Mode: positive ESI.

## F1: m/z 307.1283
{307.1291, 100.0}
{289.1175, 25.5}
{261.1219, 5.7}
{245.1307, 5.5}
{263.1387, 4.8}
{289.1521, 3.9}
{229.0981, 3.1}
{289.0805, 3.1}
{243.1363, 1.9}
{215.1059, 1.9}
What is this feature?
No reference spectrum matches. No formula scored well. RT 2.0 min.

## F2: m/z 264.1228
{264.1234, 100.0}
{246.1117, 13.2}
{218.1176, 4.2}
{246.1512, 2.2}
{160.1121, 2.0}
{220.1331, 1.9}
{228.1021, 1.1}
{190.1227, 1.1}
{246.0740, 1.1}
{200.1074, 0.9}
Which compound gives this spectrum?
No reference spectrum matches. No formula scored well. Fragments with one fitting formula: 160.1121 C11H14N+. RT 1.8 min.

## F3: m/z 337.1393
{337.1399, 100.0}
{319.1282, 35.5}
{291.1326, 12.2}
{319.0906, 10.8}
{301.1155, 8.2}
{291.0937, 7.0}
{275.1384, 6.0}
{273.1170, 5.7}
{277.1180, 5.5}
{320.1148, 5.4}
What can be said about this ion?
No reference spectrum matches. No formula scored well. RT 2.1 min.

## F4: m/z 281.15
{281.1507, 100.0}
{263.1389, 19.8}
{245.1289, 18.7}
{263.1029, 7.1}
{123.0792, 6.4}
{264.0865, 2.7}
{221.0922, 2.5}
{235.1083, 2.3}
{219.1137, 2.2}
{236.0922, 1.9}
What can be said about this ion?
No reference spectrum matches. No formula scored well. RT 1.9 min.

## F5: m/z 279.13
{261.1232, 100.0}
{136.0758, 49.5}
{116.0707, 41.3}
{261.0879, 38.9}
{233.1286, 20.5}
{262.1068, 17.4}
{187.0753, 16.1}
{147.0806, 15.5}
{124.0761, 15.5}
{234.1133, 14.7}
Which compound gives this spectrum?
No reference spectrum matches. No formula scored well. Fragments with one fitting formula: 136.0758 C8H10NO+, 124.0761 C7H10NO+, 116.0707 C5H10NO2+. Possible markers: 136.0758 (tyrosine immonium). RT 2.1 min.

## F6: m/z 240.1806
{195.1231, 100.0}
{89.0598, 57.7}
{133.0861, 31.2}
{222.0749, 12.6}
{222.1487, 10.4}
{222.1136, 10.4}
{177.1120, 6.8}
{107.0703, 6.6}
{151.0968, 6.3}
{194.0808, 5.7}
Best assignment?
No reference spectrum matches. No formula scored well. Fragments with one fitting formula: 151.0968 C6H15O4+, 107.0703 C4H11O3+. RT 1.7 min.

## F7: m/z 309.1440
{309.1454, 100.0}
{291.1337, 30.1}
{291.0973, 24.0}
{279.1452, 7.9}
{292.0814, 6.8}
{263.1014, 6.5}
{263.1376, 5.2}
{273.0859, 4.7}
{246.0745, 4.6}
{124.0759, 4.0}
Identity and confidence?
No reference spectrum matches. No formula scored well. Fragments with one fitting formula: 124.0759 C7H10NO+. RT 2.2 min.

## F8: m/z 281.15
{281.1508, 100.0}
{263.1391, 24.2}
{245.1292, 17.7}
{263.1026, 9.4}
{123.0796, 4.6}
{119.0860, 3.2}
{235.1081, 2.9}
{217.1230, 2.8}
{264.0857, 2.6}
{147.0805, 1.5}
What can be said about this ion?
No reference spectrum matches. No formula scored well. Fragments with one fitting formula: 119.0860 C9H11+. RT 1.8 min.

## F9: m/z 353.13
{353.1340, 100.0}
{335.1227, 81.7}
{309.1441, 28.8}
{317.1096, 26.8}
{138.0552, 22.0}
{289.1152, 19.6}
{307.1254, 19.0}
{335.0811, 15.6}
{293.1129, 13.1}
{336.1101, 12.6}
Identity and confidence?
Likely calcium adduct ion: CaC11H27N3O5S+. RT 2.1 min.

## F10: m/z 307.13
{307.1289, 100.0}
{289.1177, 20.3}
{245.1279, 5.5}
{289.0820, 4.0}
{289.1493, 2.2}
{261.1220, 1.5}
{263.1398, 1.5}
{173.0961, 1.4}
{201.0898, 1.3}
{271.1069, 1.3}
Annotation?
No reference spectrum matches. No formula scored well. RT 1.7 min.

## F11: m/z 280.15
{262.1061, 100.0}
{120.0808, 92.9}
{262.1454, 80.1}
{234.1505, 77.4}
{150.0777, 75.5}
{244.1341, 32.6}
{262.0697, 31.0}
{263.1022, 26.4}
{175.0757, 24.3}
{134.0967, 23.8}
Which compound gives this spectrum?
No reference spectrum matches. No formula scored well. Fragments with one fitting formula: 150.0777 C6H8N5+, 134.0967 C9H12N+. RT 1.7 min.

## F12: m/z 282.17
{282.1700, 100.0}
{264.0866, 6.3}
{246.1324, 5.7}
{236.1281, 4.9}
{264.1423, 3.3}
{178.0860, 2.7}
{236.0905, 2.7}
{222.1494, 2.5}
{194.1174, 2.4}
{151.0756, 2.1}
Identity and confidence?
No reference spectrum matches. No formula scored well. Fragments with one fitting formula: 151.0756 C9H11O2+. RT 2.1 min.

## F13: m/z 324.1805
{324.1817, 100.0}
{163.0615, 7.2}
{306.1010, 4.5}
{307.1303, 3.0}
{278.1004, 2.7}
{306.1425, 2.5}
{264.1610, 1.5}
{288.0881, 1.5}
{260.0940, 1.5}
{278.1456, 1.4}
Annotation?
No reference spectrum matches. No formula scored well. RT 2.0 min.

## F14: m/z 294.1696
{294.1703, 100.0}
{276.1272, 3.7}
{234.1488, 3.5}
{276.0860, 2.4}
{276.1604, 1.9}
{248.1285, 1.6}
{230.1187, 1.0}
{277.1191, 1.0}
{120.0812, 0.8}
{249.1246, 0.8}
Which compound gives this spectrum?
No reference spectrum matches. No formula scored well. Fragments with one fitting formula: 120.0812 C8H10N+. Possible markers: 120.0812 (phenylalanine immonium). RT 1.9 min.

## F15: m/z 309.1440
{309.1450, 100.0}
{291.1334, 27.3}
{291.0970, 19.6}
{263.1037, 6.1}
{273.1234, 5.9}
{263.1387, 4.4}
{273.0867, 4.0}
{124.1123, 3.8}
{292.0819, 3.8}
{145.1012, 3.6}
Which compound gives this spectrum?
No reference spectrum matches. No formula scored well. Fragments with one fitting formula: 124.1123 C8H14N+. RT 1.9 min.

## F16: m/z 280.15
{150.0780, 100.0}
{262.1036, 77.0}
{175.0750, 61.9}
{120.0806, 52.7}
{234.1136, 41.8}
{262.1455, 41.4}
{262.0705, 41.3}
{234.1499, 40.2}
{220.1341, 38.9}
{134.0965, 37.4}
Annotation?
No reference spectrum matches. No formula scored well. RT 1.8 min.

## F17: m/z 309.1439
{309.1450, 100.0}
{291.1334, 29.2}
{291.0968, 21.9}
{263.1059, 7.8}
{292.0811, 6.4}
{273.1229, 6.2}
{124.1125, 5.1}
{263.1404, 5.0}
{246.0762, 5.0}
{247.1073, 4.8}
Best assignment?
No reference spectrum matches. No formula scored well. Fragments with one fitting formula: 124.1125 C8H14N+. RT 2.1 min.

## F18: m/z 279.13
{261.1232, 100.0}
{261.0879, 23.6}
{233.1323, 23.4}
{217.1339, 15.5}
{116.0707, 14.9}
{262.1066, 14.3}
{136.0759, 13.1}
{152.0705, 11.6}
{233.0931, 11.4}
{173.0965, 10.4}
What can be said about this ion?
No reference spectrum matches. No formula scored well. Fragments with one fitting formula: 152.0705 C8H10NO2+, 136.0759 C8H10NO+, 116.0707 C5H10NO2+. RT 2.0 min.

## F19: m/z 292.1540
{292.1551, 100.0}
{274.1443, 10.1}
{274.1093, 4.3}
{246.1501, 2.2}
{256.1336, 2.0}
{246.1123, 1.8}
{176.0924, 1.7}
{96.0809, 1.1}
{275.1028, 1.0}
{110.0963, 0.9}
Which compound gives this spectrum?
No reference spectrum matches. No formula scored well. Fragments with one fitting formula: 110.0963 C7H12N+, 96.0809 C6H10N+. RT 2.1 min.

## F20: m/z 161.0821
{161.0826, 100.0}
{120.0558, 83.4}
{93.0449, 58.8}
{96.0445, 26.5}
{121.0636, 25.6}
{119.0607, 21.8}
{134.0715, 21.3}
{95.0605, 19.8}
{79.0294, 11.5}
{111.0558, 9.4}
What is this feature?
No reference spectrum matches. No formula scored well. Fragments with one fitting formula: 134.0715 C7H8N3+, 120.0558 C6H6N3+, 119.0607 C7H7N2+, 96.0445 C5H6NO+, 93.0449 C5H5N2+, 79.0294 C4H3N2+. RT 0.3 min.

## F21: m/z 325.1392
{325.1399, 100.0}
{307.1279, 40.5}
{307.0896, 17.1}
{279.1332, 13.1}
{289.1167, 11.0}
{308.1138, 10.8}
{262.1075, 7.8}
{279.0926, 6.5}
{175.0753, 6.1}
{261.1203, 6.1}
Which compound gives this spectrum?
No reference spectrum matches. No formula scored well. RT 2.1 min.

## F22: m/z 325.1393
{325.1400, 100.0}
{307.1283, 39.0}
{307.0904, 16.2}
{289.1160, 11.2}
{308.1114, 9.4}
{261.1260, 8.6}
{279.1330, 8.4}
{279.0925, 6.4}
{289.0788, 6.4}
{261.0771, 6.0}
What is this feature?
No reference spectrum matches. No formula scored well. RT 2.0 min.

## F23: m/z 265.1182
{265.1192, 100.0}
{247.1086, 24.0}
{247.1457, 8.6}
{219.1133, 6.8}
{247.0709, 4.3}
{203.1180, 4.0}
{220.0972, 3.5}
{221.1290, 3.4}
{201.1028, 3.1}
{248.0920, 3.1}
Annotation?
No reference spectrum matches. No formula scored well. RT 2.1 min.

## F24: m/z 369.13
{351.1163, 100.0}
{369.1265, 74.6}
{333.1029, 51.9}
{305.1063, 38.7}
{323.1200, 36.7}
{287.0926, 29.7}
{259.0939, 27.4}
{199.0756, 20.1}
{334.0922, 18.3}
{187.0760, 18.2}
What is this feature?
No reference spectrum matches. No formula scored well. RT 2.2 min.

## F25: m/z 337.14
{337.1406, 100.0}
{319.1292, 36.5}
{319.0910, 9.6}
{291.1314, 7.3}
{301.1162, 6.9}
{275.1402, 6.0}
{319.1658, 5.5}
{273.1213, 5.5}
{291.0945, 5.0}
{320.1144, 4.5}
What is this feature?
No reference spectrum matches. No formula scored well. RT 2.2 min.

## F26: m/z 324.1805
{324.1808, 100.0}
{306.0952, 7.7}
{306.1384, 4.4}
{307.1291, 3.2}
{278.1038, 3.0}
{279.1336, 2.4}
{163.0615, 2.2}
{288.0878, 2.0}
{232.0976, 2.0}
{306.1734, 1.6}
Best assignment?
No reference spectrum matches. No formula scored well. RT 2.1 min.

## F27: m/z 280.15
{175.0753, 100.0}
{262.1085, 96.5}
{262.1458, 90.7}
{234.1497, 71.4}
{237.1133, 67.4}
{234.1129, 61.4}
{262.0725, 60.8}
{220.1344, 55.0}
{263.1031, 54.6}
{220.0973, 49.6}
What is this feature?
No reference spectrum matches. No formula scored well. RT 1.9 min.

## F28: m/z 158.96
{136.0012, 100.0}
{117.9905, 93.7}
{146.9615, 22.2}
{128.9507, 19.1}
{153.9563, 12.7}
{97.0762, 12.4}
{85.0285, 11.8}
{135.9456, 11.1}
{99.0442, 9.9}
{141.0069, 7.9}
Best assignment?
Reads as inorganic or metal-containing ion. A better scan would help confirm this. RT 0.6 min.

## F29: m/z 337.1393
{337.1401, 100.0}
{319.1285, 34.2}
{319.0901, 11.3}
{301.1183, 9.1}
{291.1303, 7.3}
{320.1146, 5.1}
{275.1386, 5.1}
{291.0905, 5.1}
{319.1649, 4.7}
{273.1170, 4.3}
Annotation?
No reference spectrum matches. No formula scored well. RT 2.0 min.

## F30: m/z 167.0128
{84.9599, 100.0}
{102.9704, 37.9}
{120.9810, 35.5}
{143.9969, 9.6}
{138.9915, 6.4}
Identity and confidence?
Reads as inorganic or metal-containing ion. RT 0.6 min.

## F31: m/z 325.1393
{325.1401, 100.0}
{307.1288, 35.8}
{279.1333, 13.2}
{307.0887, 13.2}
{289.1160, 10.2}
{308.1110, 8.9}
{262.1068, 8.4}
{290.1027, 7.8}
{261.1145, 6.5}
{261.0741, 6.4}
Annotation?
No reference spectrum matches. No formula scored well. RT 2.2 min.

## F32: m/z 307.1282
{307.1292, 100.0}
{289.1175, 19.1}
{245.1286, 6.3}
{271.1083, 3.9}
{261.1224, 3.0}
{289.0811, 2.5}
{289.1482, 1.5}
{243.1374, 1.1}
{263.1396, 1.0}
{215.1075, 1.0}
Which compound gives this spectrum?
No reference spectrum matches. No formula scored well. RT 1.8 min.

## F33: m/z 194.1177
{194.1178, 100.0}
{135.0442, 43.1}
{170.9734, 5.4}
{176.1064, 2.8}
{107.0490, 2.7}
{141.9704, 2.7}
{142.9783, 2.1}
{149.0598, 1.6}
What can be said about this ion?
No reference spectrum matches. No formula scored well. Fragments with one fitting formula: 107.0490 C7H7O+. RT 1.2 min.

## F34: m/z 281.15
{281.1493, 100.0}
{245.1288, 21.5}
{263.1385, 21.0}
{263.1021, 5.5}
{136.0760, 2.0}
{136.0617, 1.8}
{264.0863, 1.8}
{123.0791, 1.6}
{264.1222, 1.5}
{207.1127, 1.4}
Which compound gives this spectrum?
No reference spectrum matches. No formula scored well. Fragments with one fitting formula: 136.0760 C8H10NO+, 136.0617 C5H6N5+. RT 2.0 min.

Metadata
Source given for the study: environmental samples
MS platform: Q Exactive
Study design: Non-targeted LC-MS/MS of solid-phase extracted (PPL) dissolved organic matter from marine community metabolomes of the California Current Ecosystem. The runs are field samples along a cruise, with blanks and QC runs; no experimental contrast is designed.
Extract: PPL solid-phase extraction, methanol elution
Material: seawater dissolved organic matter
Method: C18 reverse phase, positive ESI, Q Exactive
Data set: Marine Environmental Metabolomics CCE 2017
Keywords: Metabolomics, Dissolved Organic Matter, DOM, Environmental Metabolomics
